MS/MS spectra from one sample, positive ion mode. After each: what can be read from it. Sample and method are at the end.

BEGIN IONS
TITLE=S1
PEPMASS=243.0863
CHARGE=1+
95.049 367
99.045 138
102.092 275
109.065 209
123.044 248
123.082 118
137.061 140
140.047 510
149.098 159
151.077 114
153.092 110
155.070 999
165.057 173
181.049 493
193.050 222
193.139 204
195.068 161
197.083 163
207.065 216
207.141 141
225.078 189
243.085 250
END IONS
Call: Losses from the precursor: 2 H2O to 207.065. Low-mass fragments fit 123.044 C7H7O2+, 109.065 C7H9O+, 95.049 C6H7O+. tR 83 s.

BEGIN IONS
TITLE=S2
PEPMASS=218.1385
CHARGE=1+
87.045 34
99.044 242 C5H7O2+
100.113 33
123.082 79
125.061 34
127.077 59
147.082 32
155.108 135
165.091 256 C10H13O2+
172.954 64
176.934 47
183.101 999 C10H15O3+
184.105 121
190.954 34
194.943 698
195.943 115
196.943 87
END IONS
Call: Likely formula C10H16O4 ([M+NH4]+, ion C10H20NO4+). A better scan would help confirm this. (p = 0.92). tR 84 s.
Chance of each structure for C10H16O4 [M+NH4]+: 0.21 6,9-dioxo-decanoic acid, CC(=O)CCC(=O)CCCCC(=O)O; 0.79 none of these

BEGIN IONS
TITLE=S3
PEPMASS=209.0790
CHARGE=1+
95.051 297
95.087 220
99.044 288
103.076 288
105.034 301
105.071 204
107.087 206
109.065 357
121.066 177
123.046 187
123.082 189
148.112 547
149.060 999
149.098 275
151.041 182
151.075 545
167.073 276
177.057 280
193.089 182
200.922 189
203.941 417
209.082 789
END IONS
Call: Low-mass fragments fit 109.065 C7H9O+, 103.076 C5H11O2+, 99.044 C5H7O2+. tR 85 s.

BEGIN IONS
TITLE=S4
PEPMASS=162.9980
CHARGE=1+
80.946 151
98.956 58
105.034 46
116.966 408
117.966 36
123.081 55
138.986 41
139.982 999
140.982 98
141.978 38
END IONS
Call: Likely inorganic or metal-containing ion. (p = 0.80). tR 85 s.

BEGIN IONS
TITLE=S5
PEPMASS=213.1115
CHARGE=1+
79.056 88
81.070 126 C6H9+
93.071 102
105.071 95
107.087 331
109.065 179 C7H9O+
111.081 130 C7H11O+
121.103 141
123.081 175 C8H11O+
131.086 182 C10H11+
133.103 90
135.080 186 C9H11O+
149.096 341 C10H13O+
151.075 518 C9H11O2+
153.093 354
167.072 201
169.086 999 C9H13O3+
170.092 119
177.091 327 C11H13O2+
195.101 865 C11H15O3+
196.107 111
213.113 469 C11H17O4+ precursor
END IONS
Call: Likely formula C11H16O4 ([M+H]+, ion C11H17O4+). A better scan would help confirm this. (p = 0.88). tR 85 s.
Chance of each structure for C11H16O4 [M+H]+: 0.13 Piterrione D, CC(=O)CCC1=C(CC(C)O)C(=O)OC1; 0.04 6,7-dihydroxy-2-propyl-2,4-octadien-4-olide, CCCC1=CC(=CC(O)C(C)O)OC1=O; 0.83 none of these

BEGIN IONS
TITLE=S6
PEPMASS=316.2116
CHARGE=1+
84.082 41
85.065 43 C5H9O+
86.098 31
87.045 79 C4H7O2+
99.044 50 C5H7O2+
102.092 46 C5H12NO+
115.040 44
116.072 29
123.117 41 C9H15+
139.039 69 C7H7O3+
159.065 189 C7H11O4+
159.076 29
176.092 200 C7H14NO4+
214.147 29
216.123 854 C10H18NO4+
217.126 120
316.211 999 C16H30NO5+ precursor
END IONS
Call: [M+H]+ of C16H29NO5; best candidate, uncertain: COC(=O)CCC(=O)OCCN1C(C)(C)CC(O)CC1(C)C. (p = 0.63). tR 86 s.
Chance of each structure for C16H29NO5 [M+H]+: 0.63 COC(=O)CCC(=O)OCCN1C(C)(C)CC(O)CC1(C)C; 0.06 C=C(CC(=O)OC)OOCCN1C(C)(C)CC(O)CC1(C)C; 0.03 COC(=O)CCC(=O)OCCN1C(C)(C)CCC(O)C1(C)C; 0.28 none of these

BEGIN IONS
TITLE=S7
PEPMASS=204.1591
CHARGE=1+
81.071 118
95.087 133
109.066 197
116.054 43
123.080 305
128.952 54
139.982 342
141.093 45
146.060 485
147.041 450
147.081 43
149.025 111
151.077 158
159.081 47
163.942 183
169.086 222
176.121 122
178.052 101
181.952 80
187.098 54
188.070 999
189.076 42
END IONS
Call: Ion formula C10H22NO3+; adduct and structure open. A better scan would help confirm this. Some main peaks are unassigned, so the spectrum may be mixed. tR 86 s.

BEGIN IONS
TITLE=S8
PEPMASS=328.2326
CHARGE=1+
89.060 747 C4H9O2+
133.086 590 C6H13O3+
134.089 44
177.112 219 C8H17O4+
195.123 46 C8H19O5+
239.148 41 C10H23O6+
283.175 999 C12H27O7+
284.178 173
328.232 94 C14H34NO7+ precursor
END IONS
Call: [M+NH4]+ of C14H30O7; best candidate, uncertain: CCOCCOCCOCCOCCOCCOCCO. Class: Organooxygen compounds. (p = 0.62). tR 88 s.
Chance of each structure for C14H30O7 [M+NH4]+: 0.62 CCOCCOCCOCCOCCOCCOCCO; 0.38 none of these

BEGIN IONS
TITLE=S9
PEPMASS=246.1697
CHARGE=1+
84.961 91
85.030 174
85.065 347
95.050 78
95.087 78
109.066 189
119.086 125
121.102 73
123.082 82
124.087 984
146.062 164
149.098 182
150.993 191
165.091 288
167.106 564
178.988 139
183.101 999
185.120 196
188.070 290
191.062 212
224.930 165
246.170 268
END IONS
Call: Ion formula C12H24NO4+; adduct and structure open. A better scan would help confirm this. tR 88 s.

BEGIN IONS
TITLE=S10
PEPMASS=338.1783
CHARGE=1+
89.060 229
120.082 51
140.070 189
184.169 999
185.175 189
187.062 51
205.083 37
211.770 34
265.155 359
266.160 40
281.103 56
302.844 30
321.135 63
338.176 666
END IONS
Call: Low-mass fragments fit 120.082 C8H10N+, 89.060 C4H9O2+. Often a marker: 89.060 (polyethylene glycol unit); isomers are possible. tR 88 s.

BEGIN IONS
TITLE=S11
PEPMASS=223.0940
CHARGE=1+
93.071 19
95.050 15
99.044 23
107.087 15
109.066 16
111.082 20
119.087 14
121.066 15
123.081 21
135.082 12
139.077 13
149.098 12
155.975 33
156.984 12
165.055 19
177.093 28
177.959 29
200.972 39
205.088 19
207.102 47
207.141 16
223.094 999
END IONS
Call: Best ion formula, uncertain: C10H16NaO4+. A better scan would help confirm this. tR 89 s.

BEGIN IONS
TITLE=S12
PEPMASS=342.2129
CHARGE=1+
81.035 55
85.030 48
87.044 128 C4H7O2+
89.060 177 C4H9O2+
103.040 100
105.035 55
109.030 45
133.086 152 C6H13O3+
140.048 67
140.068 224
155.072 62
163.077 96
175.099 54
177.115 48
181.049 999 C9H9O4+
182.053 80
283.180 59
297.153 137 C12H25O8+
325.091 104
END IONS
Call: Likely formula C14H28O8 ([M+NH4]+, ion C14H32NO8+). A better scan would help confirm this. (p = 0.77). tR 89 s.

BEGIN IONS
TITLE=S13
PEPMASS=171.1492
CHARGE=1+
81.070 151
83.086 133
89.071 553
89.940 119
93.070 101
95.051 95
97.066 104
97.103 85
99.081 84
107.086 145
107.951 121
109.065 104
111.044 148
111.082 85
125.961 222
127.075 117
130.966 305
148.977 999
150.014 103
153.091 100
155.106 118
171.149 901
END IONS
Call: Best ion formula, uncertain: C9H19N2O+. Some main peaks are unassigned, so the spectrum may be mixed. tR 89 s.

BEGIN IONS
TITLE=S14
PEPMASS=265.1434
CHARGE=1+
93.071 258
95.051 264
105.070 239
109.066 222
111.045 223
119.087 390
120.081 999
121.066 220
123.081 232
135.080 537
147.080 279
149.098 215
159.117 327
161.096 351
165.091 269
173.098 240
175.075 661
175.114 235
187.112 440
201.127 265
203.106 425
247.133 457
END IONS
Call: Losses from the precursor: H2O to 247.133, CH2O2 + H2O to 201.127, C6H10O4 to 119.087. Low-mass fragments fit 159.117 C12H15+, 135.080 C9H11O+, 123.081 C8H11O+, 120.081 C8H10N+, 105.070 C8H9+. Often a marker: 120.081 (phenylalanine immonium); isomers are possible. tR 90 s.

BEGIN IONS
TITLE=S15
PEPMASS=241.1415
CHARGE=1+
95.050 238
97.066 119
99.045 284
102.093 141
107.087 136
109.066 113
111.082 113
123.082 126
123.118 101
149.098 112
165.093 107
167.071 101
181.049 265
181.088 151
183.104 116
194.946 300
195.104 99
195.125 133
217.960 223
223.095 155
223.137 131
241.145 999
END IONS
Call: Unassigned. tR 90 s.

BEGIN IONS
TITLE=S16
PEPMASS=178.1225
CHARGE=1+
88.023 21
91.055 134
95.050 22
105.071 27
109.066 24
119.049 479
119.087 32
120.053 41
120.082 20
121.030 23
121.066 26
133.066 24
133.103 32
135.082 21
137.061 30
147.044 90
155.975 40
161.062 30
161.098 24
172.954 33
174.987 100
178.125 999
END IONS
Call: Losses from the precursor: C3H9N to 119.049. Low-mass fragments fit 91.055 C7H7+. Often a marker: 91.055 (benzyl or tropylium); isomers are possible. tR 90 s.

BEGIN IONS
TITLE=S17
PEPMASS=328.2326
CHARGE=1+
89.060 743 C4H9O2+
90.063 37
133.086 600 C6H13O3+
134.089 45
177.112 223 C8H17O4+
195.122 46 C8H19O5+
239.148 42 C10H23O6+
283.175 999 C12H27O7+
284.178 172
328.233 85 C14H34NO7+ precursor
END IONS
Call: [M+NH4]+ of C14H30O7; best candidate, uncertain: CCOCCOCCOCCOCCOCCOCCO. Class: Organooxygen compounds. (p = 0.62). tR 93 s.
Chance of each structure for C14H30O7 [M+NH4]+: 0.62 CCOCCOCCOCCOCCOCCOCCO; 0.38 none of these

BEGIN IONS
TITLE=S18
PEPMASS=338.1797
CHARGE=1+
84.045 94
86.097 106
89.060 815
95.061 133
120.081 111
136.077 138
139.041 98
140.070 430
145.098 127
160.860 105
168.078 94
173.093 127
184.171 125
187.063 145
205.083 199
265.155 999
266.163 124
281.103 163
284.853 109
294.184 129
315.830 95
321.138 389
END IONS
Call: Low-mass fragments fit 120.081 C8H10N+, 95.061 C5H7N2+, 89.060 C4H9O2+, 86.097 C5H12N+. Often a marker: 89.060 (polyethylene glycol unit); isomers are possible. tR 94 s.

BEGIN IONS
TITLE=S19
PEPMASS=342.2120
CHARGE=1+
81.034 73 C5H5O+
85.030 32
87.045 43 C4H7O2+
89.060 156 C4H9O2+
103.039 80 C4H7O3+
105.035 38
109.030 41
133.086 114 C6H13O3+
140.047 53
140.068 45
155.071 53 C8H11O3+
163.076 61 C10H11O2+
177.112 54 C8H17O4+
181.028 31
181.049 999 C9H9O4+
182.053 65
199.060 43
211.079 66
283.175 88 C12H27O7+
297.153 78 C12H25O8+
325.092 106
END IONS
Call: Best ion formula, uncertain: C14H32NO8+. (p = 0.67). tR 95 s.

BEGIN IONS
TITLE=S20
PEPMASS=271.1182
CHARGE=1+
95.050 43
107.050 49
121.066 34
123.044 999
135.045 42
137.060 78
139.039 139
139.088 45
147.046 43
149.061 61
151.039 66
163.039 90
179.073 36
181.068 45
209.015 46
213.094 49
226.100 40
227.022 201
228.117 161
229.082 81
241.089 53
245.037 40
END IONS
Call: Low-mass fragments fit 139.039 C7H7O3+, 123.044 C7H7O2+. tR 98 s.

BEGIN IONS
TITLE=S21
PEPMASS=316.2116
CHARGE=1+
81.070 51 C6H9+
84.081 36
85.040 64
102.092 999 C5H12NO+
103.095 54
115.039 48 C5H7O3+
116.071 159 C5H10NO2+
123.117 211 C9H15+
128.107 44 C7H14NO+
137.071 31
159.076 60
182.092 45
185.080 31
197.081 36
200.103 273
263.091 51
300.191 63
316.211 539 C16H30NO5+ precursor
END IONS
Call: Likely formula C16H29NO5 ([M+H]+, ion C16H30NO5+). (p = 0.85). tR 102 s.
Chance of each structure for C16H29NO5 [M+H]+: 0.13 COC(=O)CCC(=O)OCCN1C(C)(C)CC(O)CC1(C)C; 0.87 none of these

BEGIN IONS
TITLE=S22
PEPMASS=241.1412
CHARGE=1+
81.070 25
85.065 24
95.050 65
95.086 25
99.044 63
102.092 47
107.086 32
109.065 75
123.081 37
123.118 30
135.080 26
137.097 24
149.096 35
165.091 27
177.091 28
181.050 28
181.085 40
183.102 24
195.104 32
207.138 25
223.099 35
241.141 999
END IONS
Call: Best ion formula, uncertain: C11H22NaO4+. A better scan would help confirm this. tR 102 s.

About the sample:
Source given for the study: environmental samples
Mass spectrometer: Q Exactive
Setting: roommates apartment
Material: surface swab
Extract: 50% ethanol swab
Study: MS Human Habitat Group 4
MassIVE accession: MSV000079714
